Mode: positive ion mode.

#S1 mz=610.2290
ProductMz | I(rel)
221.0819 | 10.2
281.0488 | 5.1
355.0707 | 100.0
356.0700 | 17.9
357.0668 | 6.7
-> Reads as siloxane background ion. Confidence 0.95. RT = 349 s

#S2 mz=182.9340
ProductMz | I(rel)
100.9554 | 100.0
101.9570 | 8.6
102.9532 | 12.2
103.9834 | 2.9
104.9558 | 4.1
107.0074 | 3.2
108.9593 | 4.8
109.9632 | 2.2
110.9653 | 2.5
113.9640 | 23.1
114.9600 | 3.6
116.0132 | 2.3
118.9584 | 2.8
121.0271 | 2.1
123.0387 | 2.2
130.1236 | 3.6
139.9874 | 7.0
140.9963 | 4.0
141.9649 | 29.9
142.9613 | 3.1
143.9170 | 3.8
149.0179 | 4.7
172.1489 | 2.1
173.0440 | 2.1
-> Reads as inorganic or metal-containing ion. Confidence 0.80. RT = 565 s

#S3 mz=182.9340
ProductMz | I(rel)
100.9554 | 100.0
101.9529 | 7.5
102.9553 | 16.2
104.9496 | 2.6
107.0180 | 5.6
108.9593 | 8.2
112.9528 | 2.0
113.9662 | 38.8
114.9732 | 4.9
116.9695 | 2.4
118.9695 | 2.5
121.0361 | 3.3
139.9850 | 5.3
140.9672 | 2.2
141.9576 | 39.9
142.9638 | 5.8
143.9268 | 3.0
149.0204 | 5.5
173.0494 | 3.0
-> Reads as inorganic or metal-containing ion. Confidence 0.80. RT = 566 s

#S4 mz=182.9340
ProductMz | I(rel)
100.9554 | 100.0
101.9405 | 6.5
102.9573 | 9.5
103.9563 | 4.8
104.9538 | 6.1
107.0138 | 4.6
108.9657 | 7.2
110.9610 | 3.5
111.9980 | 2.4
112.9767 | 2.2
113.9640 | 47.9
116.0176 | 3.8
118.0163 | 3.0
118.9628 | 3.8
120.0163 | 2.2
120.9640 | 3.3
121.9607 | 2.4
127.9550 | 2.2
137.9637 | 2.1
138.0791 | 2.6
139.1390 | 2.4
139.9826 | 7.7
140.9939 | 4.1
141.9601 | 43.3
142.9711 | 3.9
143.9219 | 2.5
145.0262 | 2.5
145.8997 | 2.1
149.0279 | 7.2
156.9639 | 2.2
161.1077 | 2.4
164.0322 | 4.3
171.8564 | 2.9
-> Reads as inorganic or metal-containing ion. Confidence 0.80. RT = 568 s

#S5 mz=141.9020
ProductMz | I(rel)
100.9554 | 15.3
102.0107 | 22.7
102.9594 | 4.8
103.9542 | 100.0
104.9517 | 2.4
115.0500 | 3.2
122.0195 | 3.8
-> Reads as inorganic or metal-containing ion. Confidence 0.80. RT = 569 s

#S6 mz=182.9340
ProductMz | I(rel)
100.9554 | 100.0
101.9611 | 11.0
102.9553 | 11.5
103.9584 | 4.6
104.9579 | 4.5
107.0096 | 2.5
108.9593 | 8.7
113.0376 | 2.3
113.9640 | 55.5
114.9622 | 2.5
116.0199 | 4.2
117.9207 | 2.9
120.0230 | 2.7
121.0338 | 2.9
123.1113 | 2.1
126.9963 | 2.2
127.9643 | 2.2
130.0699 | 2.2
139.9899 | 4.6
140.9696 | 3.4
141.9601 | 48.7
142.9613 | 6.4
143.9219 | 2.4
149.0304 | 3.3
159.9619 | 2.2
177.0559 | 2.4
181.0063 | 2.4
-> Reads as inorganic or metal-containing ion. Confidence 0.80. RT = 569 s

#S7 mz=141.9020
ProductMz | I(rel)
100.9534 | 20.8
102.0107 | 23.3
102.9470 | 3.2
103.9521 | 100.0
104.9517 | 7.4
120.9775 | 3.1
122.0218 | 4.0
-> Reads as inorganic or metal-containing ion. Confidence 0.80. RT = 570 s

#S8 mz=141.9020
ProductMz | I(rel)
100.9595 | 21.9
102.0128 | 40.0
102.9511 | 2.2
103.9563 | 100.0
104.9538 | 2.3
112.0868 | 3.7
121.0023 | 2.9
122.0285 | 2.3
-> Reads as inorganic or metal-containing ion. Confidence 0.80. RT = 571 s

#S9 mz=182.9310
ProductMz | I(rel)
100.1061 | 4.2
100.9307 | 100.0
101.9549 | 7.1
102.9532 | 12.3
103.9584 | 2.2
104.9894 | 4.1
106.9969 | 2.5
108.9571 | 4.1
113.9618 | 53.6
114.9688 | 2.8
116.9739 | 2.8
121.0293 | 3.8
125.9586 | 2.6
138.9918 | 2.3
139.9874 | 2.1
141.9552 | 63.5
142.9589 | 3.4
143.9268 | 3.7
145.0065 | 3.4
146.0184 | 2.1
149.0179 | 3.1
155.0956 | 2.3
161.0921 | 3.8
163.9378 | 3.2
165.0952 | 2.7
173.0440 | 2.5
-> Reads as inorganic or metal-containing ion. Confidence 0.80. RT = 572 s

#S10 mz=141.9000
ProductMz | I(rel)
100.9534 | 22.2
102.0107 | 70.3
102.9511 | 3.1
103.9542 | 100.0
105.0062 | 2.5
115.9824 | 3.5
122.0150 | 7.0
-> Reads as inorganic or metal-containing ion. Confidence 0.80. RT = 575 s

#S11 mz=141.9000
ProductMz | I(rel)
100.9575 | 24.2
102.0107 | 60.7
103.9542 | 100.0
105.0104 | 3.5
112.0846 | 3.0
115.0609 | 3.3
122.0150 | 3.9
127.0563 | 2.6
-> Reads as inorganic or metal-containing ion. Confidence 0.80. RT = 575 s

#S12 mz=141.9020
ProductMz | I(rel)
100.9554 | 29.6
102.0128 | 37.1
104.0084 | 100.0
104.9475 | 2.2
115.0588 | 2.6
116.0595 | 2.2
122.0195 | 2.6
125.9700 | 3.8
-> Reads as inorganic or metal-containing ion. A better scan would help confirm this. Confidence 0.77. RT = 577 s

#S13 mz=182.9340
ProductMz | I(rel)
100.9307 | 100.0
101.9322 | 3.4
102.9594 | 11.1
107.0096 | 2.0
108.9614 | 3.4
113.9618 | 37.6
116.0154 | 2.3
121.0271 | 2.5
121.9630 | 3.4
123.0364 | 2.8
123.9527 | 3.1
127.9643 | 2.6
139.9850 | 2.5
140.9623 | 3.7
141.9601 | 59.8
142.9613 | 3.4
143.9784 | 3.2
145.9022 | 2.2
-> Reads as inorganic or metal-containing ion. Confidence 0.80. RT = 579 s

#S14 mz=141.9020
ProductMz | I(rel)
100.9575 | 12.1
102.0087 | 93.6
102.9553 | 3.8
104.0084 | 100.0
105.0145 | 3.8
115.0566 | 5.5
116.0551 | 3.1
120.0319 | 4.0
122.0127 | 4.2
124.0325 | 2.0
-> Reads as inorganic or metal-containing ion. A better scan would help confirm this. Confidence 0.56. RT = 580 s

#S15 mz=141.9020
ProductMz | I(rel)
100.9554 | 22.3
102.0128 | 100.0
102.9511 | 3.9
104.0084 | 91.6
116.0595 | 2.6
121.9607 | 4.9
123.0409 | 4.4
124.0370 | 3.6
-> Reads as inorganic or metal-containing ion. A better scan would help confirm this. Confidence 0.51. RT = 583 s

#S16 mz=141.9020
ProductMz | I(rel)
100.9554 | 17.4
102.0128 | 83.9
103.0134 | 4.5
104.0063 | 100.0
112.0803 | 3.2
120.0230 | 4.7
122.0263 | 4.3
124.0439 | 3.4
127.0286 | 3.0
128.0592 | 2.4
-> Reads as inorganic or metal-containing ion. A better scan would help confirm this. Confidence 0.57. RT = 583 s

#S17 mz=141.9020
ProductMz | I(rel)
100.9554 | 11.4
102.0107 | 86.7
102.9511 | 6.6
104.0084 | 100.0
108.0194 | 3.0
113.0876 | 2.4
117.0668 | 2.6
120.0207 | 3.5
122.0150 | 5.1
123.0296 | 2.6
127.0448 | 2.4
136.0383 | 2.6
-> Reads as inorganic or metal-containing ion. A better scan would help confirm this. Confidence 0.61. RT = 584 s

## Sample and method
Organism: Gambierdiscus balechii
Preparation in this study: Dinoflagellate cell extracts analysed by UPLC-HRMS/MS (ACQUITY UPLC H-Class) in data-dependent acquisition mode; molecular networking in GNPS.
This injection: material: dinoflagellate cell extract; method: DDA UPLC-HRMS/MS; strain: Gtox112513
Study: Global mass spectrometric analysis reveals chemical diversity of secondary metabolites and 44-methylgambierone production in Philippine Gambierdiscus strains
Keywords: maitotoxin, marine toxins, ciguatoxin, ciguatera poisoning, dinoflagellates, secondary metabolites
